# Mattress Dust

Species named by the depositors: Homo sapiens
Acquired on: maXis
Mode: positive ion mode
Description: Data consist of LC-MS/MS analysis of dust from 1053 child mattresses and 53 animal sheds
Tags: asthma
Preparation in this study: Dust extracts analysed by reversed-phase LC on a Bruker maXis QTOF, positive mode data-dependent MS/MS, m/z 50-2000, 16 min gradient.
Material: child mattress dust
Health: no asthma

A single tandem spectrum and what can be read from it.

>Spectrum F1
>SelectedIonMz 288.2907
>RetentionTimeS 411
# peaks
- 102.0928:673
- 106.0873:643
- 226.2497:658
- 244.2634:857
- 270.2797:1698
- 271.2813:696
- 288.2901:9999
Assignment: Ion formula probably C17H38NO2+. A better scan would help confirm this. Confidence 0.73.
Peak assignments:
- 102.0928 C5H12NO+
- 106.0873 C4H12NO2+
- 244.2634 C15H34NO+
- 270.2797 C17H36NO+
- 288.2901 precursor
Ranked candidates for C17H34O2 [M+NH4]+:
- Methyl hexadecanoate, CCCCCCCCCCCCCCCC(=O)OC 19%
- FA 17:0, CCCCCCCCCCCCCCCCC(=O)O 3%
- something else 78%
